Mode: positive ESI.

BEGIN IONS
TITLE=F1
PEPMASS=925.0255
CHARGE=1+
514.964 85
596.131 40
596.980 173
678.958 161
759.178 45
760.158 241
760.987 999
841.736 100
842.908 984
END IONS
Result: Probably not a sample metabolite as such: salt cluster ion, C22H33O22Na12+. A better scan would help confirm this. Retention time: 2.7 min.

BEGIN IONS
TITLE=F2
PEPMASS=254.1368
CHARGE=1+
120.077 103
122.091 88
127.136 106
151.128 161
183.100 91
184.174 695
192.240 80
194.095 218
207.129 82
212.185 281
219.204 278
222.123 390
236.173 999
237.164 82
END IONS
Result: Tentative composition C11H21NNaO4+. This ion alone may not settle the call. Some main peaks are unassigned, so the spectrum may be mixed. Retention time: 2.7 min.

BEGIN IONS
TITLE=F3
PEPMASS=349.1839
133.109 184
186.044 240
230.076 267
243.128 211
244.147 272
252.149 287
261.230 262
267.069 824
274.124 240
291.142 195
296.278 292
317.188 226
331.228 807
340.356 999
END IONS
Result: Tentative composition C14H30NaO8+. This ion alone may not settle the call. Some main peaks are unassigned, so the spectrum may be mixed. Retention time: 2.7 min.

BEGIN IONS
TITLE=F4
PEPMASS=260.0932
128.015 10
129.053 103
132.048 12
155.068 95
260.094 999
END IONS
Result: Tentative composition C9H19NNaO4S+. Retention time: 2.7 min.
Annotated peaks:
128.015: C3H7NNaOS+
129.053: C4H10NaO3+
132.048: C5H10NOS+
155.068: C6H12NaO3+
260.094: precursor

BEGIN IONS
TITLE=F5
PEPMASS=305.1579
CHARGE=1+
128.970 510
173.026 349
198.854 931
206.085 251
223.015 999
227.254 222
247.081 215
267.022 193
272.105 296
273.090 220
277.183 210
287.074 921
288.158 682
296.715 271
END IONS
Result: The ion is C12H26NaO7+. This ion alone may not settle the call. Some main peaks are unassigned, so the spectrum may be mixed. Retention time: 2.8 min.

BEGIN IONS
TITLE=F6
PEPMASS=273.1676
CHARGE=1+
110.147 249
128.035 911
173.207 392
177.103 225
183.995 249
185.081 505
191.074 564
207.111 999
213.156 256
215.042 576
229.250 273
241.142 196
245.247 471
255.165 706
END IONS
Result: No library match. No formula scored well. Losses from the precursor: CH4O to 241.142. Retention time: 2.8 min.

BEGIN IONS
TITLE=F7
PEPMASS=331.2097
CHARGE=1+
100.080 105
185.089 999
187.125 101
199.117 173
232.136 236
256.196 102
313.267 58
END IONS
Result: The ion is C15H32NaO6+. This ion alone may not settle the call. Some main peaks are unassigned, so the spectrum may be mixed. Retention time: 2.9 min.

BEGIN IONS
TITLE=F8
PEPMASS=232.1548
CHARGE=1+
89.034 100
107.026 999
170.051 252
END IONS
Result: Tentative composition C11H22NO4+. Some main peaks are unassigned, so the spectrum may be mixed. Retention time: 2.9 min.

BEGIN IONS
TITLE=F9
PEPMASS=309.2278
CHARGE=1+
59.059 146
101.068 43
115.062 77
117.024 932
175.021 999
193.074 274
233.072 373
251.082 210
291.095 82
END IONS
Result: The ion is C15H33O6+. A better scan would help confirm this. Some main peaks are unassigned, so the spectrum may be mixed. Retention time: 2.9 min.

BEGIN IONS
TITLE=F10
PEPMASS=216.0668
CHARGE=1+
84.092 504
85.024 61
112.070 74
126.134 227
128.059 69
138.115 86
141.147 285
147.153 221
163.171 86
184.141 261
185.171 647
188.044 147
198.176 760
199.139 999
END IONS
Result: The ion is C7H15NNaO3S+. A better scan would help confirm this. Some main peaks are unassigned, so the spectrum may be mixed. Retention time: 3.0 min.

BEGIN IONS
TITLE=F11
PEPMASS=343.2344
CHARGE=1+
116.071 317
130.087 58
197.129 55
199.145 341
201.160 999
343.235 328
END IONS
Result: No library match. Ranked ion formulas (unconfirmed): C16H31N4O4+ 0.84. If right, neutral C16H30N4O4, [M+H]+. Under C16H31N4O4+: peaks explained: 201.160 C10H21N2O2+, 199.145 C10H19N2O2+, 197.129 C10H17N2O2+, 130.087 C6H12NO2+, 116.071 C5H10NO2+. Retention time: 3.0 min.

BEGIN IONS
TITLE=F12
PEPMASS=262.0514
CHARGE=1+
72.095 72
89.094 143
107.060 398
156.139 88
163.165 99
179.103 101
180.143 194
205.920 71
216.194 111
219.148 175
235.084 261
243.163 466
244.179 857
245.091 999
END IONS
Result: Tentative composition C11H13NNaO3S+. This ion alone may not settle the call. Some main peaks are unassigned, so the spectrum may be mixed. Retention time: 3.1 min.

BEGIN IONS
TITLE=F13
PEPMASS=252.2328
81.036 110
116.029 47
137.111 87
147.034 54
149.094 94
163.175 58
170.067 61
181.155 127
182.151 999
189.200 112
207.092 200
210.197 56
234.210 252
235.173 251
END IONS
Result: Tentative composition C16H30NO+. A better scan would help confirm this. Some main peaks are unassigned, so the spectrum may be mixed. Retention time: 3.2 min.

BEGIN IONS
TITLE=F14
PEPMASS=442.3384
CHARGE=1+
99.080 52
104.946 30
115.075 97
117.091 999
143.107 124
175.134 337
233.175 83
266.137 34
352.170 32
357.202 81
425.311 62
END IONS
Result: Likely PPG (7), CC(O)COC(C)COC(C)COC(C)COC(C)COC(C)COC(C)CO (C21H44O8, [M+NH4]+). Class: Organooxygen compounds. Retention time: 3.2 min.
Annotated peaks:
99.080: C6H11O+
115.075: C6H11O2+
117.091: C6H13O2+
143.107: C8H15O2+
175.134: C9H19O3+
233.175: C12H25O4+
425.311: C21H45O8+ loss of NH3
Candidates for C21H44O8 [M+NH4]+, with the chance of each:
PPG (7), CC(O)COC(C)COC(C)COC(C)COC(C)COC(C)COC(C)CO, p=73%
CC(O)COCC(C)OCC(C)OCC(C)OCC(C)OCC(C)OCC(C)O, p=4%
something else, p=23%

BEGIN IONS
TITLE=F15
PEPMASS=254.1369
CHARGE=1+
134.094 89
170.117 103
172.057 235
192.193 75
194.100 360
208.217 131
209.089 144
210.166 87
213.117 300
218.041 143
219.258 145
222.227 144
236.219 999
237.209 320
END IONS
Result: Tentative composition C11H21NNaO4+. This ion alone may not settle the call. Some main peaks are unassigned, so the spectrum may be mixed. Retention time: 3.2 min.

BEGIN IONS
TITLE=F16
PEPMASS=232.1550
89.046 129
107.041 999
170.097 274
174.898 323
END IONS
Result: Tentative composition C11H22NO4+. A better scan would help confirm this. Some main peaks are unassigned, so the spectrum may be mixed. Retention time: 3.2 min.

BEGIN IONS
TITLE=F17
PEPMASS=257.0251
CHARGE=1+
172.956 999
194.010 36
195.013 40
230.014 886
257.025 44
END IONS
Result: Ion C11H11Cl2N2O+, likely [M+H]+ of C11H10Cl2N2O; structure open. Class: Benzene and substituted derivatives. Retention time: 3.3 min.
Annotated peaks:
172.956: C7H3Cl2O+ loss of C4H8N2
230.014: C10H10Cl2NO+ loss of HCN
257.025: precursor

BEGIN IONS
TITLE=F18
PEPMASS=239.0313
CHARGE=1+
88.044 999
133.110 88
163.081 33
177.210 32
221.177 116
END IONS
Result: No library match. Ranked ion formulas (unconfirmed): C7H12O7P+ 0.13. Retention time: 3.3 min.

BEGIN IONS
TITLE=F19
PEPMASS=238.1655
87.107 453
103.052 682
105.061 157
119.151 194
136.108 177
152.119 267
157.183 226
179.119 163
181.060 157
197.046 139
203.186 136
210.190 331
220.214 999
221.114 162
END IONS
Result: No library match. No formula scored well. Fragments with one fitting formula: 152.119 C8H14N3+. Retention time: 3.3 min.

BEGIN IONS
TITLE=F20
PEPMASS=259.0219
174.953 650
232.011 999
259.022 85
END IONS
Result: Tentative composition C11H11Cl2N2O+. The selected precursor is its M+2 isotope peak. Retention time: 3.3 min.

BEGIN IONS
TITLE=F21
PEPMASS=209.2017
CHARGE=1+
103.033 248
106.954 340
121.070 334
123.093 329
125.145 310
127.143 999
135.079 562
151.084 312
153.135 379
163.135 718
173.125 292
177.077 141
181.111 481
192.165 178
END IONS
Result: Tentative composition C13H25N2+. A better scan would help confirm this. Some main peaks are unassigned, so the spectrum may be mixed. Retention time: 3.3 min.

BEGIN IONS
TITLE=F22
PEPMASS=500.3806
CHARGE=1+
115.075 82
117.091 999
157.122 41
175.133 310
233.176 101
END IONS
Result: Likely PPG (8), CC(O)COC(C)COC(C)COC(C)COC(C)COC(C)COC(C)COC(C)CO (C24H50O9, [M+NH4]+). Retention time: 3.3 min.
Annotated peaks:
115.075: C6H11O2+
117.091: C6H13O2+
157.122: C9H17O2+
175.133: C9H19O3+
233.176: C12H25O4+
Candidates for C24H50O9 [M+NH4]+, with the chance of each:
PPG (8), CC(O)COC(C)COC(C)COC(C)COC(C)COC(C)COC(C)COC(C)CO, p=75%
OCCCOCCCOCCCOCCCOCCCOCCCOCCCOCCCO, p=5%
CC(O)COC(C)COC(C)COC(C)COCC(C)OCC(C)OCC(C)OCC(C)O, p=4%
something else, p=16%

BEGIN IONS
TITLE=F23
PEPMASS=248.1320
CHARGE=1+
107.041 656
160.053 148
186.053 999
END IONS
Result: Tentative composition C11H22NO3S+. A better scan would help confirm this. Some main peaks are unassigned, so the spectrum may be mixed. Retention time: 3.4 min.

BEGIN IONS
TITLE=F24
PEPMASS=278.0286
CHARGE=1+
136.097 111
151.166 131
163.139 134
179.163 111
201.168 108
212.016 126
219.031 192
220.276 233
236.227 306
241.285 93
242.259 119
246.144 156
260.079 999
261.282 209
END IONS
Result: The ion is C11H13NNaO2S2+. This ion alone may not settle the call. Some main peaks are unassigned, so the spectrum may be mixed. Retention time: 3.4 min.

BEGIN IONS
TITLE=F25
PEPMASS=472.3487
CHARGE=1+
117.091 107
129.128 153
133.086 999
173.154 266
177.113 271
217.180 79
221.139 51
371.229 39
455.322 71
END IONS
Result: [M+NH4]+ of C22H46O9; best candidate, uncertain: CCCCCCOCCOCCOCCOCCOCCOCCOCCOCCO. Retention time: 3.5 min.
Annotated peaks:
117.091: C6H13O2+
129.128: C8H17O+
133.086: C6H13O3+
173.154: C10H21O2+
177.113: C8H17O4+
217.180: C12H25O3+
221.139: C10H21O5+
455.322: C22H47O9+ loss of NH3
Candidates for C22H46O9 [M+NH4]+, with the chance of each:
CCCCCCOCCOCCOCCOCCOCCOCCOCCOCCO, p=66%
CCC(C)CCOCCOCCOCCOCCOCCOCCOCCOCCO, p=8%
something else, p=26%

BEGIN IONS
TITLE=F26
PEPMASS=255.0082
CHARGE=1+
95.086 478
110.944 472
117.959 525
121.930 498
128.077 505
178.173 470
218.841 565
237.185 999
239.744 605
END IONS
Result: Tentative composition C10H11N2S3+. A better scan would help confirm this. Retention time: 3.5 min.

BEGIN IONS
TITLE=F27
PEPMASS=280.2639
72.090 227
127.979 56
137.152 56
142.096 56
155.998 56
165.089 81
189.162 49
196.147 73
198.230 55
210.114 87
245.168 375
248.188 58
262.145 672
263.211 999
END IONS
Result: Tentative composition C18H34NO+. Some main peaks are unassigned, so the spectrum may be mixed. Retention time: 3.5 min.

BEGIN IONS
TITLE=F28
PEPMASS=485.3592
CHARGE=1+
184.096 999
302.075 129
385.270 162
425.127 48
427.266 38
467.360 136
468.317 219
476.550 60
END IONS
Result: The ion is C26H49N2O6+. A better scan would help confirm this. Retention time: 3.6 min.

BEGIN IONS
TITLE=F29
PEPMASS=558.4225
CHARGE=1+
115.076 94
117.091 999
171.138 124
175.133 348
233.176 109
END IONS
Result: [M+NH4]+ of C27H56O10; best candidate, uncertain: PPG (9), CC(O)COC(C)COC(C)COC(C)COC(C)COC(C)COC(C)COC(C)COC(C)CO. Retention time: 3.6 min.
Annotated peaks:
115.076: C6H11O2+
117.091: C6H13O2+
171.138: C10H19O2+
175.133: C9H19O3+
233.176: C12H25O4+
Candidates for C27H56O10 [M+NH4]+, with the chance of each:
PPG (9), CC(O)COC(C)COC(C)COC(C)COC(C)COC(C)COC(C)COC(C)COC(C)CO, p=65%
something else, p=35%

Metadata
Sample origin: Homo sapiens
Instrument: LTQ Orbitrap Velos
This injection: material: cells; treatment: mock infection; strain: HEK293T-ACE2
Data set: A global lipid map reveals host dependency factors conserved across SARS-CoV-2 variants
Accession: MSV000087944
